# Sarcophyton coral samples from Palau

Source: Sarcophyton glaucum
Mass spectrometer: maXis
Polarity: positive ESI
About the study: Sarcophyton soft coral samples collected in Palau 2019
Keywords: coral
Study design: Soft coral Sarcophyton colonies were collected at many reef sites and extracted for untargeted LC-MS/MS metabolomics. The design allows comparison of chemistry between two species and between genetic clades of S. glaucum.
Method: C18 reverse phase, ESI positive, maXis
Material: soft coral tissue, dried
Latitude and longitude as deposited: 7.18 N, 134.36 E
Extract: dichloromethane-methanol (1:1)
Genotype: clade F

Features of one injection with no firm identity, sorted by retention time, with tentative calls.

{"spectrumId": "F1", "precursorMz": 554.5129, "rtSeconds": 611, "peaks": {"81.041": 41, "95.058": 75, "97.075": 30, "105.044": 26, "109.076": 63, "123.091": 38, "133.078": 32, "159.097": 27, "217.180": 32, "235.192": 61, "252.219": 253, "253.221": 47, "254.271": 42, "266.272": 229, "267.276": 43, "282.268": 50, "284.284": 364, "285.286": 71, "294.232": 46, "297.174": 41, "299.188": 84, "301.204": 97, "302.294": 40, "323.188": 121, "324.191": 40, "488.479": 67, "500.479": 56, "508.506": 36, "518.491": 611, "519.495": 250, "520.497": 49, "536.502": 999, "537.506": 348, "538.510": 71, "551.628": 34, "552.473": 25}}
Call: Mass differences fit H2O to 536.502, 2 H2O to 518.491. By mass alone: 109.076 C6H9N2+. No confident formula. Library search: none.

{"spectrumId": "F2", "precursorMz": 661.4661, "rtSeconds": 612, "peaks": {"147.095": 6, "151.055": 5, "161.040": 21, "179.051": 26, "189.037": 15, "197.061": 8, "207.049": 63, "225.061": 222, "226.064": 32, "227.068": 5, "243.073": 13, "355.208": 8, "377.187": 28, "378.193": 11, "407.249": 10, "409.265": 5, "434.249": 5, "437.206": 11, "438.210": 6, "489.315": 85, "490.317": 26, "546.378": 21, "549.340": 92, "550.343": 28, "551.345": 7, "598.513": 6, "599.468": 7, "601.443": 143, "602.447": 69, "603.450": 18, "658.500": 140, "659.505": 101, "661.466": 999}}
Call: Ion formula probably C37H66NaO8+.

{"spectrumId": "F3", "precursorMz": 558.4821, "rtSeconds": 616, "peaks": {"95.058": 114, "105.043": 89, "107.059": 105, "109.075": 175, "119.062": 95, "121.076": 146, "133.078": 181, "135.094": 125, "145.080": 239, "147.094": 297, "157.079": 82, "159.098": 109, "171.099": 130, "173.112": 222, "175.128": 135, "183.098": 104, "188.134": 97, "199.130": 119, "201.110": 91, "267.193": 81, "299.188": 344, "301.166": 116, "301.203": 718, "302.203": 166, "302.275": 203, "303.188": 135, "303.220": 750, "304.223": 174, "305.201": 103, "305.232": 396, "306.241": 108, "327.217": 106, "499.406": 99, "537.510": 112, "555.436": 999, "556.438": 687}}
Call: By mass alone: 121.076 C7H9N2+. No confident formula. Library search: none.
